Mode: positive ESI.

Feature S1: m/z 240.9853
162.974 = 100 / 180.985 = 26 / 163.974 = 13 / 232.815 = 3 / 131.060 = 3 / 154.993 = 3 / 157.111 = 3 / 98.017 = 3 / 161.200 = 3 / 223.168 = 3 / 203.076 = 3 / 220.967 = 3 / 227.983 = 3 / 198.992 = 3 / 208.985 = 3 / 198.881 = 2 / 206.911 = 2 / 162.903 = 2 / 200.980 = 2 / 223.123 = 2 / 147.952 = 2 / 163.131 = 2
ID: Likely inorganic or metal-containing ion. A better scan would help confirm this. Retention time: 1.0 min.

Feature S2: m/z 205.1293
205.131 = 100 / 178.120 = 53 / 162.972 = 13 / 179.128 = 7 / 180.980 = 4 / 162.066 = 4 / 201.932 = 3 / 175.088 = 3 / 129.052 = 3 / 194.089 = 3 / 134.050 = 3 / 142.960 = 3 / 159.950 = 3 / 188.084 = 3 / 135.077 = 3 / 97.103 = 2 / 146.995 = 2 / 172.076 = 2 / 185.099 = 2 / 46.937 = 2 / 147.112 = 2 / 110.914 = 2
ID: Ion formula probably C10H18N2NaO+. A better scan would help confirm this. Retention time: 2.9 min.
Peak formulas, by exact mass: m/z 205.131 precursor; m/z 178.120 C9H17NNaO+ (loss of HCN); m/z 135.077 C7H12NaO+ (loss of C3H6N2); m/z 97.103 C7H13+

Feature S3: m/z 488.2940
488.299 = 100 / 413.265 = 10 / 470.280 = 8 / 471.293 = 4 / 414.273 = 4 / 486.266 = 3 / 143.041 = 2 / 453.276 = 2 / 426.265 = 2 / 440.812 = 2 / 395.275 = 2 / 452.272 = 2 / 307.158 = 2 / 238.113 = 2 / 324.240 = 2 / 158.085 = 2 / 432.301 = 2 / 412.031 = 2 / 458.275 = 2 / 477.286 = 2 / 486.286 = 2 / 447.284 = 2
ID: Ion formula probably C26H43NNaO6+. A better scan would help confirm this. Retention time: 3.0 min.

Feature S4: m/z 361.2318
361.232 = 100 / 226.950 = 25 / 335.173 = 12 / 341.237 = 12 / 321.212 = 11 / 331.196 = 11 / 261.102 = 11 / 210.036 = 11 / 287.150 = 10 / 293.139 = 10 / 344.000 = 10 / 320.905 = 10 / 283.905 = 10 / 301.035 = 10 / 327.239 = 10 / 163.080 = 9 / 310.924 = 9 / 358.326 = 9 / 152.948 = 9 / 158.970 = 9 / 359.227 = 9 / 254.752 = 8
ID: Ion formula probably C20H34NaO4+. This ion alone may not settle the call. Much of the strong signal is not assigned to this ion. Retention time: 5.4 min.

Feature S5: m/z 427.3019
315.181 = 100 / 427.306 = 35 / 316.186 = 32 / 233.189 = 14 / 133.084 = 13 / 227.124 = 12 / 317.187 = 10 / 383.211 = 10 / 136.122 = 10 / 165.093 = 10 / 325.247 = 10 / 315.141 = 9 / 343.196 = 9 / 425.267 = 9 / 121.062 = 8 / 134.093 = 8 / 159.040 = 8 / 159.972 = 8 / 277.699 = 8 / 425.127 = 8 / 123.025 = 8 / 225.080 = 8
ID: Ion formula probably C24H43O6+. A better scan would help confirm this. Retention time: 5.5 min.
Chance of each structure for C24H42O6 [M+H]+: CC(C)(C)CC(C)(C)c1ccc(OCCOCCOCCOCCOCCO)cc1 0.38; something else 0.62
Peak formulas, by exact mass: m/z 427.306 precursor; m/z 315.181 C16H27O6+; m/z 233.189 C16H25O+

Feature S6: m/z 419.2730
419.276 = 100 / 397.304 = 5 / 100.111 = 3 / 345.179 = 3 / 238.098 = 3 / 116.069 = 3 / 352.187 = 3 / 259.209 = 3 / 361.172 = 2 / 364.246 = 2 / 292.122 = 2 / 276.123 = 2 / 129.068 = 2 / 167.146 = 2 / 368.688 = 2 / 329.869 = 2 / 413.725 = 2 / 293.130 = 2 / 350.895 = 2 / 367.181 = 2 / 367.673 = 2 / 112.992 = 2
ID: Ion formula probably C23H40NaO5+. This ion alone may not settle the call. Retention time: 6.4 min.

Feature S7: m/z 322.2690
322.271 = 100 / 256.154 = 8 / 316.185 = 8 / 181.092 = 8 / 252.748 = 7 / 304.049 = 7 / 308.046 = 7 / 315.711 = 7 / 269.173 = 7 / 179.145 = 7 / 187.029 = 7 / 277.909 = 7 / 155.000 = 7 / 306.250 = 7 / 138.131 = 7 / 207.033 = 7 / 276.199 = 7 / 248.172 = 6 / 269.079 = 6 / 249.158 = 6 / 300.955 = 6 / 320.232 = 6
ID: Ion formula probably C18H37NNaO2+. This ion alone may not settle the call. Retention time: 7.0 min.

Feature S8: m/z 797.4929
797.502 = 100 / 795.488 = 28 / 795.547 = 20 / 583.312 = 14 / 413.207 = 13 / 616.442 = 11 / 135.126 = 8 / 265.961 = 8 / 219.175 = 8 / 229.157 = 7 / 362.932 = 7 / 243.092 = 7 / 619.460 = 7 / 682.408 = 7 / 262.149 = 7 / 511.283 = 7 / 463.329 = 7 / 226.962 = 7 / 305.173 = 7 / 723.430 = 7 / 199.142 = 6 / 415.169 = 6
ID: Ion formula probably C43H66N5O9+. The selected precursor is its M+1 isotope peak. Retention time: 7.0 min.

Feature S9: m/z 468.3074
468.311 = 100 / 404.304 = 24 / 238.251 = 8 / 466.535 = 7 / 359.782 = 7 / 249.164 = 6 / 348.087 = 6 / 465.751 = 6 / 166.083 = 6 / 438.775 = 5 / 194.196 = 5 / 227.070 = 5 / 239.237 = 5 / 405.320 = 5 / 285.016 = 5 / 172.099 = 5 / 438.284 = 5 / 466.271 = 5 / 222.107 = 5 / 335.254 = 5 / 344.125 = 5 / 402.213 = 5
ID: The ion is C27H43NNaO4+. This ion alone may not settle the call. Retention time: 7.5 min.

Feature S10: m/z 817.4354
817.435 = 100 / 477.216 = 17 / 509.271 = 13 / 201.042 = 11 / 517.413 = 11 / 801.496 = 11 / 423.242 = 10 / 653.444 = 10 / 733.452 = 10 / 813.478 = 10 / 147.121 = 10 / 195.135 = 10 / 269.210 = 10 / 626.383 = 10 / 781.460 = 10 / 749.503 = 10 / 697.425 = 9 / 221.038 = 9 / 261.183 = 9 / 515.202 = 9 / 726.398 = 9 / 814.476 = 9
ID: Ion formula probably C42H66NaO14+. Retention time: 9.3 min.
Peak formulas, by exact mass: m/z 817.435 precursor; m/z 517.413 C29H57O7+; m/z 423.242 C23H35O7+; m/z 195.135 C10H20NaO2+

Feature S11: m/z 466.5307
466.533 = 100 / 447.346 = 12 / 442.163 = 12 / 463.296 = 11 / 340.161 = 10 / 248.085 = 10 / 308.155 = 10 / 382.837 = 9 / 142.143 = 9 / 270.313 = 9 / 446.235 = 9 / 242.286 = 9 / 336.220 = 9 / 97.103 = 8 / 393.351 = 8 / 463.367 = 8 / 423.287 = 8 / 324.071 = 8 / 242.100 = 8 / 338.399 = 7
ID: Ion formula probably C32H68N+. A better scan would help confirm this. Retention time: 9.5 min.

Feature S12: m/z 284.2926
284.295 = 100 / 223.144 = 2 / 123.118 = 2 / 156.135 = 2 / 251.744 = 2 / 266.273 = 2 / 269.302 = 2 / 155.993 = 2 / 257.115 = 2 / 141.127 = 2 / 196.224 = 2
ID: Ion formula probably C18H38NO+. A better scan would help confirm this. Retention time: 10.0 min.

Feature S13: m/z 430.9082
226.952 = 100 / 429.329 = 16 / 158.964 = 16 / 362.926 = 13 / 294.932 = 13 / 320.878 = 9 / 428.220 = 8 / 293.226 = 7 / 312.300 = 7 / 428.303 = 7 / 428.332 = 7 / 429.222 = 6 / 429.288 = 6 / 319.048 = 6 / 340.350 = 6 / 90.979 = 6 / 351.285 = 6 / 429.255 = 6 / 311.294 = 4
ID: Likely inorganic or metal-containing ion. Retention time: 11.9 min.

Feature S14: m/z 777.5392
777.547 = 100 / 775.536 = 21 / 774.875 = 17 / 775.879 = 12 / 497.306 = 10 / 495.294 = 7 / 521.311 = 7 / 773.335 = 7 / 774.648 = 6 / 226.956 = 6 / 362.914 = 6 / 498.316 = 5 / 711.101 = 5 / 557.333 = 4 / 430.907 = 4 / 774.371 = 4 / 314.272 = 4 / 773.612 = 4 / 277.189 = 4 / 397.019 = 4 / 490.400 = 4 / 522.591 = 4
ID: Ion formula probably C43H79NaO8P+. This ion alone may not settle the call. Retention time: 12.3 min.

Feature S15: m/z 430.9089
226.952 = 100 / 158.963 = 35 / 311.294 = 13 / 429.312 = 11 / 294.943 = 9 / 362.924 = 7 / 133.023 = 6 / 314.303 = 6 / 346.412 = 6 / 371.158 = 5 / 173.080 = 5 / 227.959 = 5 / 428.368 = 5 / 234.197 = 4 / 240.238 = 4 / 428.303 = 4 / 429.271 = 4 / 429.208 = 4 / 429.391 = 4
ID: Likely inorganic or metal-containing ion. Retention time: 12.4 min.

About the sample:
Organism or sample type: Cyanobacteria
Acquired on: maXis
Preparation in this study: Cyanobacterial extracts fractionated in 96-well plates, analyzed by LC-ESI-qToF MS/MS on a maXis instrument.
Method: LC-ESI-qToF MS/MS, maXis
Project: Cyanobacteria
